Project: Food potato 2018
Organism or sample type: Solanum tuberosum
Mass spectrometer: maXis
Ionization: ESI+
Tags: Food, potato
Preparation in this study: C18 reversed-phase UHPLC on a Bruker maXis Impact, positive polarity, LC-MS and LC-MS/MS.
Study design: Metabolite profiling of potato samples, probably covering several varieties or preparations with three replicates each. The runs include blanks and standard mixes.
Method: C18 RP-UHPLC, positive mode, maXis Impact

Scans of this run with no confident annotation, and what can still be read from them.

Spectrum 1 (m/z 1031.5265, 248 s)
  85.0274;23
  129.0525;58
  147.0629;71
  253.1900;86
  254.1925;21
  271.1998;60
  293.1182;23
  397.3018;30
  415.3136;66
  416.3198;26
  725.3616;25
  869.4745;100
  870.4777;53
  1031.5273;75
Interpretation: The ion is C51H83O21+. A better scan would help confirm this.

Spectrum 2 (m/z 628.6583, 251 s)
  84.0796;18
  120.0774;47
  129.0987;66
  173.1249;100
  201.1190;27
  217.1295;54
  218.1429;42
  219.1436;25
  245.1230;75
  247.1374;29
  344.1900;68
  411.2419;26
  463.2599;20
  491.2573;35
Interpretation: Fragments with one fitting formula: 84.0796 C5H10N+. Commonly read as 84.0796 (lysine or pipecolate immonium), though other structures fit. No confident formula. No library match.

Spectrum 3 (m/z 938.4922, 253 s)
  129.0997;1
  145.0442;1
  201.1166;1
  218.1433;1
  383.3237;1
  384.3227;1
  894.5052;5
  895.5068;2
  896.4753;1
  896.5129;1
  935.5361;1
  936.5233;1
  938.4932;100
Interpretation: Mass differences fit C2H2O to 896.4753, CO2 to 894.5052. No confident formula. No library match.

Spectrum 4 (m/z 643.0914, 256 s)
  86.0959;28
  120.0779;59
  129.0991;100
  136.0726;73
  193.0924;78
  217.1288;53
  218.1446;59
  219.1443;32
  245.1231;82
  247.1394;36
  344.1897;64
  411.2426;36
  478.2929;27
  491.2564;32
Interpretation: Fragments with one fitting formula: 86.0959 C5H12N+. Commonly read as 86.0959 (leucine or isoleucine immonium), though other structures fit. No confident formula. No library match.

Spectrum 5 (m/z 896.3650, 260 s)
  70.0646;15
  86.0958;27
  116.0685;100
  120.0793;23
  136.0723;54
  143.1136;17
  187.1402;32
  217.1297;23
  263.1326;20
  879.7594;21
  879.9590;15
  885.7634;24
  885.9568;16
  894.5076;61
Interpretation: Fragments with one fitting formula: 116.0685 C5H10NO2+, 86.0958 C5H12N+, 70.0646 C4H8N+. Commonly read as 86.0958 (leucine or isoleucine immonium), though other structures fit. No confident formula. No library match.

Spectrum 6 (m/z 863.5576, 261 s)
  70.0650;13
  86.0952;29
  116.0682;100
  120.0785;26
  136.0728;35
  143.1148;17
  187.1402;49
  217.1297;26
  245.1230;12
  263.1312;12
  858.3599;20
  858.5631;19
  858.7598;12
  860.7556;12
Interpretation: Fragments with one fitting formula: 86.0952 C5H12N+, 70.0650 C4H8N+. Commonly read as 86.0952 (leucine or isoleucine immonium), though other structures fit. No confident formula. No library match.

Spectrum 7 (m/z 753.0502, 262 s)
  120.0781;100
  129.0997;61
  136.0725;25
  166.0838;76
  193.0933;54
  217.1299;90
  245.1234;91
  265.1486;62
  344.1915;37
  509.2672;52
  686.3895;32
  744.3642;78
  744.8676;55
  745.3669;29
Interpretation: No confident formula. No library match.

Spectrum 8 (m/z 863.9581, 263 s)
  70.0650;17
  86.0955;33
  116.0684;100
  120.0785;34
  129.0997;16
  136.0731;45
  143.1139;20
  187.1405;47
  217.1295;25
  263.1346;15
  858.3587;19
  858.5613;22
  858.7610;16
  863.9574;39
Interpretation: Fragments with one fitting formula: 116.0684 C5H10NO2+, 86.0955 C5H12N+, 70.0650 C4H8N+. Commonly read as 86.0955 (leucine or isoleucine immonium), 70.0650 (proline immonium), though other structures fit. No confident formula. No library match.

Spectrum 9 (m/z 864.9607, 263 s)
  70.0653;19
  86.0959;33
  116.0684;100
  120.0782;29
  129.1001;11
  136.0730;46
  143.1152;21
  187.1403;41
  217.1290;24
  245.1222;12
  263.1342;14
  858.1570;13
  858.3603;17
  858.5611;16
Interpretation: Fragments with one fitting formula: 116.0684 C5H10NO2+, 86.0959 C5H12N+, 70.0653 C4H8N+. Commonly read as 86.0959 (leucine or isoleucine immonium), 70.0653 (proline immonium), though other structures fit. No confident formula. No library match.

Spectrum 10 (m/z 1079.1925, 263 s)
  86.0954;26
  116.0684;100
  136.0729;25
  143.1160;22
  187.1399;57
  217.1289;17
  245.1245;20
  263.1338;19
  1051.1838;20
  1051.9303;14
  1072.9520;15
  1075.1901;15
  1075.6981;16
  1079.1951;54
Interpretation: Fragments with one fitting formula: 116.0684 C5H10NO2+, 86.0954 C5H12N+. Commonly read as 86.0954 (leucine or isoleucine immonium), though other structures fit. No confident formula. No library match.

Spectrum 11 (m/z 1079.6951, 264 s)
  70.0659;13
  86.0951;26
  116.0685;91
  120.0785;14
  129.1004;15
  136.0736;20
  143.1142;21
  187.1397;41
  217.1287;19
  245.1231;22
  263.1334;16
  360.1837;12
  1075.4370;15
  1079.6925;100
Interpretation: Fragments with one fitting formula: 116.0685 C5H10NO2+, 86.0951 C5H12N+, 70.0659 C4H8N+. Commonly read as 86.0951 (leucine or isoleucine immonium), though other structures fit. No confident formula. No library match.

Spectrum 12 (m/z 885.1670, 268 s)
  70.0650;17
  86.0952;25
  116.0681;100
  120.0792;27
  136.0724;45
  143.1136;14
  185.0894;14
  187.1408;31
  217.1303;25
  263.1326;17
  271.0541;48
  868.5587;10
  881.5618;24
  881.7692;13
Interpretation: Fragments with one fitting formula: 86.0952 C5H12N+, 70.0650 C4H8N+. Commonly read as 86.0952 (leucine or isoleucine immonium), 70.0650 (proline immonium), though other structures fit. No confident formula. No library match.

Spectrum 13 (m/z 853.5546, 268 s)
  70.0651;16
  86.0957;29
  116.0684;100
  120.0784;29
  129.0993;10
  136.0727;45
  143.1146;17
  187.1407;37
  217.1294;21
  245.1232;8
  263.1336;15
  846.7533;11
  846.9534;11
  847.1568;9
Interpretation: Fragments with one fitting formula: 116.0684 C5H10NO2+, 86.0957 C5H12N+, 70.0651 C4H8N+. Commonly read as 86.0957 (leucine or isoleucine immonium), 70.0651 (proline immonium), though other structures fit. No confident formula. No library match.

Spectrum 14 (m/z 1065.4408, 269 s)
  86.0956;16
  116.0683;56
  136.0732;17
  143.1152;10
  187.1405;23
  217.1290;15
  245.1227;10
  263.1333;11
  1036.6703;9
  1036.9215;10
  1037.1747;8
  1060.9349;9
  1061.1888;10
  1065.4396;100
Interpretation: Fragments with one fitting formula: 86.0956 C5H12N+. Commonly read as 86.0956 (leucine or isoleucine immonium), though other structures fit. No confident formula. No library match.

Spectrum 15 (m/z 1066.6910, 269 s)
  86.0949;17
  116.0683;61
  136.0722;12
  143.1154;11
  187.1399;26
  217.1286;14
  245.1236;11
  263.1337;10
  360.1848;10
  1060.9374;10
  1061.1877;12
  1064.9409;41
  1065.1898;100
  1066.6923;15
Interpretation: Fragments with one fitting formula: 86.0949 C5H12N+. Commonly read as 86.0949 (leucine or isoleucine immonium), though other structures fit. No confident formula. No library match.

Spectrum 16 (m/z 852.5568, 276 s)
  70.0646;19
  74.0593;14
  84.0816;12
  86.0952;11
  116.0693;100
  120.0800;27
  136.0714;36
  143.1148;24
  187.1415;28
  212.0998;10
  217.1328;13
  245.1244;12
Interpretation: Fragments with one fitting formula: 116.0693 C5H10NO2+, 86.0952 C5H12N+, 84.0816 C5H10N+, 74.0593 C3H8NO+, 70.0646 C4H8N+. Commonly read as 70.0646 (proline immonium), though other structures fit. No confident formula. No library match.

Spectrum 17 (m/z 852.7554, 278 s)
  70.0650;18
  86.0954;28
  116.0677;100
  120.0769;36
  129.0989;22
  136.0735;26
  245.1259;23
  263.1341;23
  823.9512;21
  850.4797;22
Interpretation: Fragments with one fitting formula: 86.0954 C5H12N+, 70.0650 C4H8N+. Commonly read as 86.0954 (leucine or isoleucine immonium), 70.0650 (proline immonium), though other structures fit. No confident formula. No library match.

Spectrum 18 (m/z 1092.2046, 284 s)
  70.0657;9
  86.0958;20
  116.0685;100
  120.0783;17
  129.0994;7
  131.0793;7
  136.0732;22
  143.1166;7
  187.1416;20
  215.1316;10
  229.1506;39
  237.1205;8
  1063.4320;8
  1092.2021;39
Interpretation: Fragments with one fitting formula: 131.0793 C5H11N2O2+, 116.0685 C5H10NO2+, 86.0958 C5H12N+, 70.0657 C4H8N+. Commonly read as 86.0958 (leucine or isoleucine immonium), though other structures fit. No confident formula. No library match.

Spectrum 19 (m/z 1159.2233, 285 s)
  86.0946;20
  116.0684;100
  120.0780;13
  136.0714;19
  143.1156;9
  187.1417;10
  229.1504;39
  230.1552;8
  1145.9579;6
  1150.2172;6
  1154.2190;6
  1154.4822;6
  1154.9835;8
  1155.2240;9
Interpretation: Fragments with one fitting formula: 116.0684 C5H10NO2+, 86.0946 C5H12N+. Commonly read as 86.0946 (leucine or isoleucine immonium), though other structures fit. No confident formula. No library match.

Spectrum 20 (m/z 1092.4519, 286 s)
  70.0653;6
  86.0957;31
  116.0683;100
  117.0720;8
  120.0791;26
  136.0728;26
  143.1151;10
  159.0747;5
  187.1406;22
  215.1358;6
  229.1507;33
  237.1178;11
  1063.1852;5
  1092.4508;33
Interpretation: Fragments with one fitting formula: 116.0683 C5H10NO2+, 86.0957 C5H12N+, 70.0653 C4H8N+. Commonly read as 86.0957 (leucine or isoleucine immonium), though other structures fit. No confident formula. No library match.

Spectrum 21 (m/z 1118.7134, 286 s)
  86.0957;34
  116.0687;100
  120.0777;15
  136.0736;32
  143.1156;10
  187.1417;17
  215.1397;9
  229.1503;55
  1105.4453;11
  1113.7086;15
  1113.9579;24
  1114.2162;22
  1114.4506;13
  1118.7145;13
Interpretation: Fragments with one fitting formula: 116.0687 C5H10NO2+, 86.0957 C5H12N+. Commonly read as 86.0957 (leucine or isoleucine immonium), though other structures fit. No confident formula. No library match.

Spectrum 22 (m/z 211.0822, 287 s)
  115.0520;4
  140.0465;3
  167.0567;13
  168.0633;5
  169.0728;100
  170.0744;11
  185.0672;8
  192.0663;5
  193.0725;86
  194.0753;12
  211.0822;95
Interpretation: Mass differences fit H2O to 193.0725, C2H2O to 169.0728. Candidate ion formulas, none certain: C8H11N4O3+ (score 0.86, explains 70%). The first would be C8H10N4O3 as [M+H]+. Assuming C8H11N4O3+: main product ions: 193.0725 C8H9N4O2+, 185.0672 C6H9N4O3+. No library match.

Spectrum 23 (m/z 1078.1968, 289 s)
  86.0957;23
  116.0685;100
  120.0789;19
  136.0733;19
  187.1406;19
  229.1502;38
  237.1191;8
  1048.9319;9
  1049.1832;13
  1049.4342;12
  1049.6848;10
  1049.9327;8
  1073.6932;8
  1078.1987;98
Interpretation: Fragments with one fitting formula: 116.0685 C5H10NO2+, 86.0957 C5H12N+. Commonly read as 86.0957 (leucine or isoleucine immonium), though other structures fit. No confident formula. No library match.

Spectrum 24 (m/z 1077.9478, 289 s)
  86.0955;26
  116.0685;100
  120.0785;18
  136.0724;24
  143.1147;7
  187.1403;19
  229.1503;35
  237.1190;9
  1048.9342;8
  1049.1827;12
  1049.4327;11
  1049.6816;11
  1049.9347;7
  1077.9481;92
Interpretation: Fragments with one fitting formula: 116.0685 C5H10NO2+, 86.0955 C5H12N+. Commonly read as 86.0955 (leucine or isoleucine immonium), though other structures fit. No confident formula. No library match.

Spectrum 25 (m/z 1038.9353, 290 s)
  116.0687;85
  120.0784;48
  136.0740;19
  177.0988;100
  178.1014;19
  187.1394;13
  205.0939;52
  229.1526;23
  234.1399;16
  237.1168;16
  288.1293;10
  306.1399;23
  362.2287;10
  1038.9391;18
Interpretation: Fragments with one fitting formula: 116.0687 C5H10NO2+. No confident formula. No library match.

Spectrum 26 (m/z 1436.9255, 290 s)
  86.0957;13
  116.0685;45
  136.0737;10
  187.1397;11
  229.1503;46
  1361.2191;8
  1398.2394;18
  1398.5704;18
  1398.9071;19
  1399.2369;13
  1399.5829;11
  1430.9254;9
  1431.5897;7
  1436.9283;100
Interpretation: Fragments with one fitting formula: 116.0685 C5H10NO2+, 86.0957 C5H12N+. Commonly read as 86.0957 (leucine or isoleucine immonium), though other structures fit. No confident formula. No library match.

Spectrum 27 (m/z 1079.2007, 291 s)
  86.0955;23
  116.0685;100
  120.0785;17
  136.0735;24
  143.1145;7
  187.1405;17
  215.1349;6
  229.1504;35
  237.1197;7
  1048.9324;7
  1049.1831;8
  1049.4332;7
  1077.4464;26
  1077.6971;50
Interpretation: Fragments with one fitting formula: 116.0685 C5H10NO2+, 86.0955 C5H12N+. Commonly read as 86.0955 (leucine or isoleucine immonium), though other structures fit. No confident formula. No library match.

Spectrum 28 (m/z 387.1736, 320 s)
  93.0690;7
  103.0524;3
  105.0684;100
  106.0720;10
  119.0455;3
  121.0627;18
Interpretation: Candidate ion formulas, none certain: C17H27N2O8+ (score 0.27, explains 91%). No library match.

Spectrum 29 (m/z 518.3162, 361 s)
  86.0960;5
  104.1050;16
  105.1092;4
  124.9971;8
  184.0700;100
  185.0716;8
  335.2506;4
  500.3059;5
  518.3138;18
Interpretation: Tentative composition C26H49NO7P+. This ion alone may not settle the call.
